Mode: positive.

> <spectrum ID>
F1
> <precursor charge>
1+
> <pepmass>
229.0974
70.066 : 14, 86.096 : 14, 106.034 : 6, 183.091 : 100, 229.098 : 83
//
Losses from the precursor: CH2O2 to 183.091. Best ion formula, uncertain: C13H13N2O2+. RT 2.3 min.
Candidates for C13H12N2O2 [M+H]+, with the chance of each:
  CC1=NC(C(=O)O)Cc2c1[nH]c1ccccc21: 0.32
  other: 0.68

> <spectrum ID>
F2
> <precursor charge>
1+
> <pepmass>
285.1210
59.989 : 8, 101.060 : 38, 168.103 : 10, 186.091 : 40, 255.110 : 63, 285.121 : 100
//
Losses from the precursor: CH2O to 255.110. Ion C14H18N2NaO3+, likely [M+Na]+ of C14H18N2O3; structure open. A better scan would help confirm this. RT 2.3 min.

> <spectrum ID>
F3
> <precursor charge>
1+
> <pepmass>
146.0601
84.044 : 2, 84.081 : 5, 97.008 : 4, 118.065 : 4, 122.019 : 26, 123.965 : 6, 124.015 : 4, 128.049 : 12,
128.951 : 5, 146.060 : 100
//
Losses from the precursor: H2O to 128.049, CO to 118.065. Ion formula C9H8NO+; adduct and structure open. RT 2.3 min.

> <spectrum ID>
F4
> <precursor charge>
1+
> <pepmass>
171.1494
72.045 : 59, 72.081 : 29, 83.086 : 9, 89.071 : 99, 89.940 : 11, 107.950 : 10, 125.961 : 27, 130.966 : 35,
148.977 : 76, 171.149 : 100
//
Tentatively 3-Cyclohexyl-1,1-dimethylurea, CN(C)C(=O)NC1CCCCC1 (C9H18N2O, [M+H]+). RT 2.3 min.
Candidates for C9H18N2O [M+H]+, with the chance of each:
  3-Cyclohexyl-1,1-dimethylurea, CN(C)C(=O)NC1CCCCC1: 0.59
  other: 0.41

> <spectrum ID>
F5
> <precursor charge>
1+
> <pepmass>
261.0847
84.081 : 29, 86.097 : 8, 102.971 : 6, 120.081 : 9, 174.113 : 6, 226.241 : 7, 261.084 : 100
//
Low-mass fragments fit 120.081 C8H10N+, 86.097 C5H12N+, 84.081 C5H10N+. Often a marker: 120.081 (phenylalanine immonium), 86.097 (leucine or isoleucine immonium), 84.081 (lysine or pipecolate immonium); isomers are possible. RT 2.3 min.

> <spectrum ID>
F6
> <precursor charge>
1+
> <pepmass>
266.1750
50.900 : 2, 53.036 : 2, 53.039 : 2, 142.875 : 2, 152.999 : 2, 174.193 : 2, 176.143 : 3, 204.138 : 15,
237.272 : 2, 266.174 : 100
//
Ion C15H24NO3+, likely [M+H]+ of C15H23NO3; structure open. RT 2.3 min.

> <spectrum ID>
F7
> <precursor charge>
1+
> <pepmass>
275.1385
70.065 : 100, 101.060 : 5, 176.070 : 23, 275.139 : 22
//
Ion C15H19N2O3+, likely [M+H]+ of C15H18N2O3; structure open. RT 2.3 min.

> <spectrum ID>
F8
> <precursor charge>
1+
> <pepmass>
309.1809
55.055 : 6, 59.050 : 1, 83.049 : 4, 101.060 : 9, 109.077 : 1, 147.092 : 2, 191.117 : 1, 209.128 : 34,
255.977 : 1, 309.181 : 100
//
Best ion formula, uncertain: C16H25N2O4+. RT 2.3 min.

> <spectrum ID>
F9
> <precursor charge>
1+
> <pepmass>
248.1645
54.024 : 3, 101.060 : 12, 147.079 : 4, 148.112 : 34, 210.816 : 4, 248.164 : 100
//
Ion C15H22NO2+, likely [M+H]+ of C15H21NO2; structure open. RT 2.4 min.

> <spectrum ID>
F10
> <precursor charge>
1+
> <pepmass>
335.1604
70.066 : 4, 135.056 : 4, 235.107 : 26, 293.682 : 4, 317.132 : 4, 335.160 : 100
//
Ion C17H23N2O5+, likely [M+H]+ of C17H22N2O5; structure open. A better scan would help confirm this. RT 2.4 min.

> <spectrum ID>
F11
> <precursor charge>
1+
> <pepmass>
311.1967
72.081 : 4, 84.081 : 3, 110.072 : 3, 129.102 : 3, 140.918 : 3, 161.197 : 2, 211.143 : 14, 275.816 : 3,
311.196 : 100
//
Ion C16H27N2O4+, likely [M+H]+ of C16H26N2O4; structure open. A better scan would help confirm this. RT 2.4 min.

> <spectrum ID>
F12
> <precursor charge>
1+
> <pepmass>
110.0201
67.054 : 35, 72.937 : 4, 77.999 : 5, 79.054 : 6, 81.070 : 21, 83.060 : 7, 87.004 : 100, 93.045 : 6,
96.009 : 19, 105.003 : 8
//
Unassigned. RT 2.4 min.

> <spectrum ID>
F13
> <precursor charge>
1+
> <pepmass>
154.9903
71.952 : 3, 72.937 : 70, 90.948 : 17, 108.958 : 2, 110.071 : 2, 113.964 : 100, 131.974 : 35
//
Reads as inorganic or metal-containing ion. RT 2.4 min.

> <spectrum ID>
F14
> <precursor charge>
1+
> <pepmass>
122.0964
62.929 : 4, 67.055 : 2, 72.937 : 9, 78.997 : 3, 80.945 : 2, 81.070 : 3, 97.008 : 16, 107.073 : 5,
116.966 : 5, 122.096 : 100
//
Ion formula C8H12N+; adduct and structure open. A better scan would help confirm this. RT 2.5 min.

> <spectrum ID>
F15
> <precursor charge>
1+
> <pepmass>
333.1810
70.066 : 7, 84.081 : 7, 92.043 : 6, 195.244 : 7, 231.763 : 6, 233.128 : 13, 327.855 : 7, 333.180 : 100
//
Best ion formula, uncertain: C18H25N2O4+. RT 2.5 min.
Candidates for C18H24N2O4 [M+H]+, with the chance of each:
  CC(=O)c1ccc(NC(=O)C2CCCN2C(=O)OC(C)(C)C)cc1: 0.16
  other: 0.84

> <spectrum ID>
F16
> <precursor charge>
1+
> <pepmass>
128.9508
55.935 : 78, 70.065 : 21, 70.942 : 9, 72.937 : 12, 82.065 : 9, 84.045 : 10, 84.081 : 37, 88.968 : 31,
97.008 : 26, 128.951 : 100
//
Reads as inorganic or metal-containing ion. RT 2.5 min.

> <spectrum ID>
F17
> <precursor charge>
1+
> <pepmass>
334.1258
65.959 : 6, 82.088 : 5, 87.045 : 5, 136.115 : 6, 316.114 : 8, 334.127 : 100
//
Best ion formula, uncertain: C15H21NNaO6+. A better scan would help confirm this. RT 2.5 min.

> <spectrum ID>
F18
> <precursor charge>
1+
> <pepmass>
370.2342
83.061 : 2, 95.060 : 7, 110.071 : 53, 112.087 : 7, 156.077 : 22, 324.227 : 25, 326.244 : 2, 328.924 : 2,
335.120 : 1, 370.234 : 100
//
Best ion formula, uncertain: C18H32N3O5+. RT 2.5 min.

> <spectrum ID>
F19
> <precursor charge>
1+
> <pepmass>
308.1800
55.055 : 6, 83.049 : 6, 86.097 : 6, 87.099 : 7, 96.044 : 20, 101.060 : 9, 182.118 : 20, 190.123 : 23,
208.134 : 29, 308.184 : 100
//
Low-mass fragments fit 101.060 C5H9O2+, 96.044 C5H6NO+, 86.097 C5H12N+, 83.049 C5H7O+, 55.055 C4H7+. Often a marker: 86.097 (leucine or isoleucine immonium); isomers are possible. RT 2.6 min.

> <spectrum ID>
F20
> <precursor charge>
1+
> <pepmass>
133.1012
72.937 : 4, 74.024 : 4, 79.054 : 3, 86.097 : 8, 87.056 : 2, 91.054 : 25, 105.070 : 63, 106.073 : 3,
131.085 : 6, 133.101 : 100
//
Losses from the precursor: C2H4 to 105.070, C3H6 to 91.054. Low-mass fragments fit 131.085 C10H11+, 105.070 C8H9+, 91.054 C7H7+. Often a marker: 91.054 (benzyl or tropylium); isomers are possible. RT 2.6 min.

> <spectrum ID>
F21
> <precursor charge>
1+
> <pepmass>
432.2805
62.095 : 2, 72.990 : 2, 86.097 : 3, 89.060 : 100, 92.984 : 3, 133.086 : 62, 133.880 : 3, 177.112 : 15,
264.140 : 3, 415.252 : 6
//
[M+NH4]+ of C18H38O10, probably Nonaethylene glycol, OCCOCCOCCOCCOCCOCCOCCOCCOCCO. RT 2.6 min.
Candidates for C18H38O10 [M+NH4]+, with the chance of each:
  Nonaethylene glycol, OCCOCCOCCOCCOCCOCCOCCOCCOCCO: 0.87
  other: 0.13

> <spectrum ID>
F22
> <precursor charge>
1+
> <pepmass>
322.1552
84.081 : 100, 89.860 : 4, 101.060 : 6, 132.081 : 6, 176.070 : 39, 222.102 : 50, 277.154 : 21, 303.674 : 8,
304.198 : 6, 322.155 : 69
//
Low-mass fragments fit 132.081 C9H10N+, 101.060 C5H9O2+, 84.081 C5H10N+. Often a marker: 84.081 (lysine or pipecolate immonium); isomers are possible. Candidate ion formulas, none certain: C19H20N3O2+ (score 0.16, explains 70%). RT 2.6 min.

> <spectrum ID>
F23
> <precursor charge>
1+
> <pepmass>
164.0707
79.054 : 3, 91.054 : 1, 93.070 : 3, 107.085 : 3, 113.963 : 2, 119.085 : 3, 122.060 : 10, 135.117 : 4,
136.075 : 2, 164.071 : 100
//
Losses from the precursor: CO to 136.075, C2H2O to 122.060. Ion C9H10NO2+, likely [M+H]+ of C9H9NO2; structure open. A better scan would help confirm this. RT 2.6 min.
Candidates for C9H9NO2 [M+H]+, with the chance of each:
  7-Hydroxy-3,4-dihydrocarbostyril, O=C1CCc2ccc(O)cc2N1: 0.09
  O=C1CCc2cc(O)ccc2N1: 0.03
  other: 0.88

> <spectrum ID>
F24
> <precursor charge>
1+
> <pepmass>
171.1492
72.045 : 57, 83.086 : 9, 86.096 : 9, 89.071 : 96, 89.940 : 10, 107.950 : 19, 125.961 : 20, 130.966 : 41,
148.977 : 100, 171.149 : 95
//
Best ion formula, uncertain: C9H19N2O+. RT 2.6 min.

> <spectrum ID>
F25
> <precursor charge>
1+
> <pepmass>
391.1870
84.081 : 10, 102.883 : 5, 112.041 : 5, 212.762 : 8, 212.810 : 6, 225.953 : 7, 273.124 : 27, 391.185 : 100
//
Best ion formula, uncertain: C20H27N2O6+. A better scan would help confirm this. RT 2.6 min.

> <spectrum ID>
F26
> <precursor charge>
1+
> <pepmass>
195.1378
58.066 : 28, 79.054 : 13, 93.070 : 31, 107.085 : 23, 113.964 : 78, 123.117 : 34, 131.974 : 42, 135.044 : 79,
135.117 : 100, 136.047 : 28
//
Losses from the precursor: C2H4O2 to 135.117. Ion C12H19O2+, likely [M+H]+ of C12H18O2; structure open. RT 2.7 min.

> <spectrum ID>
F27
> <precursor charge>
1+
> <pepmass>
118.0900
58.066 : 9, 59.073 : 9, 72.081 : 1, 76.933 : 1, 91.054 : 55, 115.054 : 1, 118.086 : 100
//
Unassigned. RT 2.7 min.

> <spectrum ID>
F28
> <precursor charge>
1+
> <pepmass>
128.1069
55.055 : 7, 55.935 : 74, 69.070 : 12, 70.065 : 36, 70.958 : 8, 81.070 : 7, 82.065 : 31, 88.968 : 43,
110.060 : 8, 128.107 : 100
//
Losses from the precursor: C2H6O to 82.065. Best ion formula, uncertain: C7H14NO+. RT 2.7 min.

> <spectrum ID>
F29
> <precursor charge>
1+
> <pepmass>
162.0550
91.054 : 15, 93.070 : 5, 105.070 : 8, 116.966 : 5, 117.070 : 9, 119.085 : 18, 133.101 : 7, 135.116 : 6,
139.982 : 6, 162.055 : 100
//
Best ion formula, uncertain: C9H8NO2+. A better scan would help confirm this. RT 2.8 min.

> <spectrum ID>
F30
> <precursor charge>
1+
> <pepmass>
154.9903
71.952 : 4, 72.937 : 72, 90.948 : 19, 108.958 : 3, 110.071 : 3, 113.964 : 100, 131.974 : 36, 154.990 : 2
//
Reads as inorganic or metal-containing ion. RT 2.8 min.

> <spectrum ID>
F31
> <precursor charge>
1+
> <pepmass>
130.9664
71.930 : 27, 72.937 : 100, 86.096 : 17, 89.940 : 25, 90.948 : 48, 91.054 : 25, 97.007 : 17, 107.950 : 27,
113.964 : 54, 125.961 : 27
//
Reads as inorganic or metal-containing ion. RT 2.8 min.

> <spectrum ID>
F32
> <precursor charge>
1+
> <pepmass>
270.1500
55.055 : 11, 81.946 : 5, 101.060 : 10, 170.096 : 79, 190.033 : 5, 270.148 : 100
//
Ion C17H20NO2+, likely [M]+ of C17H20NO2; structure open. RT 2.8 min.
Candidates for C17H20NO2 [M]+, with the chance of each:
  O=C(O)CCCC[n+]1ccc(Cc2ccccc2)cc1 (in silico): 0.09
  O=C(O)CCCC[n+]1cccc(Cc2ccccc2)c1 (in silico): 0.08
  other: 0.83

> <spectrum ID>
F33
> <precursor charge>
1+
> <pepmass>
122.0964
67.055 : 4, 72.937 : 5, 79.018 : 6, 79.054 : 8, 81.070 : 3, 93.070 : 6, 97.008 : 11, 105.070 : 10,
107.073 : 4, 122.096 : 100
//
Losses from the precursor: NH3 to 105.070. Ion formula C8H12N+; adduct and structure open. A better scan would help confirm this. RT 2.8 min.

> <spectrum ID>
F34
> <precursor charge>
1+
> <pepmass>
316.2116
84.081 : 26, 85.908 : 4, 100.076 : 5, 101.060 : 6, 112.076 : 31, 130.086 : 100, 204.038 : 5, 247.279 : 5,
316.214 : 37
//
Ion C16H30NO5+, likely [M+H]+ of C16H29NO5; structure open. RT 2.8 min.

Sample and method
Organism: Rattus norvegicus
Instrument: Q Exactive
Run details: setting: site MI; method: C18 reverse phase, positive mode, Q Exactive; extract: 50% MeOH; material: cecum
Project: CMI - SEED - Cecum Metabolomics
